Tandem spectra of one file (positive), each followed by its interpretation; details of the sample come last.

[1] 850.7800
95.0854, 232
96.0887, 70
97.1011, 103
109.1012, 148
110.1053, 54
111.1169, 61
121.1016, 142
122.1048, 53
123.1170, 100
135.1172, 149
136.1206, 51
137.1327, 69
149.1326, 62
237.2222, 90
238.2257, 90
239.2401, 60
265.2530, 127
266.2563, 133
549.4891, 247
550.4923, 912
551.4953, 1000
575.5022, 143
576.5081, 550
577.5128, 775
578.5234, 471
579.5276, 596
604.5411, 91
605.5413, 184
Tentative composition C53H102NO6+. The selected precursor is its M+2 isotope peak. Observed at 1660 s.

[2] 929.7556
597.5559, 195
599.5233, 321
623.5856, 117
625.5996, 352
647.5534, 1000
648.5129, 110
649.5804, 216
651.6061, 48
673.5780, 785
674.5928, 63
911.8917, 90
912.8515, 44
Ion formula C59H102NaO6+; adduct and structure open. A better scan would help confirm this. Observed at 1655 s.
Assigned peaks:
- 649.5804 C41H77O5+
- 648.5129 C43H68O4+•
- 599.5233 C36H71O6+
- 597.5559 C39H74NaO2+

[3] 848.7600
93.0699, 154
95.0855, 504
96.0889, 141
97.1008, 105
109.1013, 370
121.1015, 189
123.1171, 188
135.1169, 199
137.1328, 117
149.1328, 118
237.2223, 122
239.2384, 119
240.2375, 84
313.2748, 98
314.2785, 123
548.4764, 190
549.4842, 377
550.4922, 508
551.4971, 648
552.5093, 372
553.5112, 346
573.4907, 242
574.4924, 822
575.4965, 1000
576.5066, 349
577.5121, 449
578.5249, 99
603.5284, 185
Ion formula C53H100NO6+; adduct and structure open. The selected precursor is its M+2 isotope peak. Observed at 1644 s.

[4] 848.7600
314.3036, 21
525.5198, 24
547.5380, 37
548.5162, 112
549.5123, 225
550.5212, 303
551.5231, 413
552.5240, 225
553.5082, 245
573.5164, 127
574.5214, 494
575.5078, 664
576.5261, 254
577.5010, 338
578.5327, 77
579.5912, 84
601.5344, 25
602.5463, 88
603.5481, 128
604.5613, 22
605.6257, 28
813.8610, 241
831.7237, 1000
Tentative composition C53H100NO6+. The selected precursor is its M+2 isotope peak. Observed at 1644 s.

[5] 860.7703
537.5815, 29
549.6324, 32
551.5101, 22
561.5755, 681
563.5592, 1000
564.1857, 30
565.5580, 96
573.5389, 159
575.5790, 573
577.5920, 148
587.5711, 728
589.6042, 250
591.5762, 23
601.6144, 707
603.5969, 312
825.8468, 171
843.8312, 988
Tentative composition C54H102NO6+. Observed at 1657 s.

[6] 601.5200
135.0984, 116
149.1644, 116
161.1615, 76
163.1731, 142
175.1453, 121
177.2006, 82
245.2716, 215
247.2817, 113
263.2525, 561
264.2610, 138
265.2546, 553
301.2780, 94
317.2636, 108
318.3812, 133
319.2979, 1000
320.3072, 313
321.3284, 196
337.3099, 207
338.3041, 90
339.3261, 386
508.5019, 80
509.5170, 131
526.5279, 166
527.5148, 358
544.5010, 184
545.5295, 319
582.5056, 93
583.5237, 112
Tentative composition C39H69O4+. Observed at 1642 s.

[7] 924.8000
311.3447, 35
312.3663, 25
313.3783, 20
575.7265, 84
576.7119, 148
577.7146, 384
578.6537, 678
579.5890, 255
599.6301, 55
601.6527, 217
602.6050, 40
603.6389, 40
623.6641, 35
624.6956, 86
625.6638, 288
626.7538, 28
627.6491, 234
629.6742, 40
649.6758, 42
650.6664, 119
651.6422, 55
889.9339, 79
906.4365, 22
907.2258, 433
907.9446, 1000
Tentative composition C59H106NO6+. Observed at 1645 s.

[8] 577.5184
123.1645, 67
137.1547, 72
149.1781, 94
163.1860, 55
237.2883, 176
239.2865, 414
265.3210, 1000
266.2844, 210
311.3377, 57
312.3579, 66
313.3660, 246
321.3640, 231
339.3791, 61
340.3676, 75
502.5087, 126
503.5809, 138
Ion formula C37H69O4+; adduct and structure open. A better scan would help confirm this. Observed at 1661 s.

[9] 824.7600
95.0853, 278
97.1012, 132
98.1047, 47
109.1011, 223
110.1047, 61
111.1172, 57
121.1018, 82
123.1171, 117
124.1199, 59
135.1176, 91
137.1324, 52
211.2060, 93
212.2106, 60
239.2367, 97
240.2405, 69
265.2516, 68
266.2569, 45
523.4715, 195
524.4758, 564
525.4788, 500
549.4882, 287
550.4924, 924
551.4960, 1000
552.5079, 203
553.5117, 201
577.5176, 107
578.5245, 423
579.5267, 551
Tentative composition C51H100NO6+. The selected precursor is its M+2 isotope peak. Observed at 1663 s.

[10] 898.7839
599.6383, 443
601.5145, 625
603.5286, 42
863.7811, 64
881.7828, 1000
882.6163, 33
Tentative composition C57H104NO6+. Observed at 1638 s.
Assigned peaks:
- 881.7828 C57H103NO5+•

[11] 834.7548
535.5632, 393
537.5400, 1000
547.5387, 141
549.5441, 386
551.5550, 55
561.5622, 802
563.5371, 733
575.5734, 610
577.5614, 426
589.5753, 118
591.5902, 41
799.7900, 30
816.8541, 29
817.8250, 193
Tentative composition C52H100NO6+. Observed at 1655 s.

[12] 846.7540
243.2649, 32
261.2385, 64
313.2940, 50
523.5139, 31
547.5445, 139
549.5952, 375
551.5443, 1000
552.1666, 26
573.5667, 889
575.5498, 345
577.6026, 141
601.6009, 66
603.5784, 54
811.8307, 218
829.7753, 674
Tentative composition C53H100NO6+. Observed at 1648 s.

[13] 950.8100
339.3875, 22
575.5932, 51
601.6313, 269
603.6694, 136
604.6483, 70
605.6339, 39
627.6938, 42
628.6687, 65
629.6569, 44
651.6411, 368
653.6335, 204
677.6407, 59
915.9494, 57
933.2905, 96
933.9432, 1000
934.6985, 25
Ion formula C61H106NO6+; adduct and structure open. The selected precursor is its M+2 isotope peak. Observed at 1653 s.

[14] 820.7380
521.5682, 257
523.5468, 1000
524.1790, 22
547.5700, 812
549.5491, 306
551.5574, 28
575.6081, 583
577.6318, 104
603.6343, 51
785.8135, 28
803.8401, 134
Ion formula C51H98NO6+; adduct and structure open. Class: Glycerolipids. A better scan would help confirm this. Observed at 1638 s.
Assigned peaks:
- 523.5468 C35H71O2+
- 521.5682 C36H73O+

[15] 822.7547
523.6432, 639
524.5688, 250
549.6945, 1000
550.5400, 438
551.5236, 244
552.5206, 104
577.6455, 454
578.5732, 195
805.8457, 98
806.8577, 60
Tentative composition C51H100NO6+. Observed at 1659 s.

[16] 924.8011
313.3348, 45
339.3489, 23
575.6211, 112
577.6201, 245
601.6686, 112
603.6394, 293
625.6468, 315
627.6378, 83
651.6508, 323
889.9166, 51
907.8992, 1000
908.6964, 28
Ion formula C59H106NO6+; adduct and structure open. A better scan would help confirm this. Observed at 1654 s.

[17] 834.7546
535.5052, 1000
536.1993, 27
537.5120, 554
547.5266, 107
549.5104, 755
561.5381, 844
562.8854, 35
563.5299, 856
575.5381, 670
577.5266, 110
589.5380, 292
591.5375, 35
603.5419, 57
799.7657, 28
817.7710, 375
Ion formula C52H100NO6+; adduct and structure open. Class: Glycerolipids. A better scan would help confirm this. Observed at 1646 s.
Assigned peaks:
- 589.5380 C35H73O6+
- 575.5381 C38H71O3+

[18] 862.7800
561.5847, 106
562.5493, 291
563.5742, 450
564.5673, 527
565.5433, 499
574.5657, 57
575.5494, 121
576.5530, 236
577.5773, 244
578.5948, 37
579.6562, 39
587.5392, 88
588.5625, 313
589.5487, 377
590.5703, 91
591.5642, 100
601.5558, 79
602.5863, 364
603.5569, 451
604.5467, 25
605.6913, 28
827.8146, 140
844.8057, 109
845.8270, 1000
Tentative composition C54H102NO6+. The selected precursor is its M+2 isotope peak. Observed at 1653 s.

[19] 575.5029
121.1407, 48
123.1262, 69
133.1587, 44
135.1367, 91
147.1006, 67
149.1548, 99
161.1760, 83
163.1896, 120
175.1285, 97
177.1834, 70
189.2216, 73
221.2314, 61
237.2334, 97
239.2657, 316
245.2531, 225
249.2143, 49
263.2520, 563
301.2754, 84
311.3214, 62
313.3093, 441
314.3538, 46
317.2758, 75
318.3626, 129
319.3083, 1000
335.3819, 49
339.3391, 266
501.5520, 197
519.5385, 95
Ion formula C37H67O4+; adduct and structure open. A better scan would help confirm this. Observed at 1644 s.

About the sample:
Instrument: LTQ Velos ETD
Method: LC-MS/MS lipidomics positive mode
Run type: pooled QC
Study: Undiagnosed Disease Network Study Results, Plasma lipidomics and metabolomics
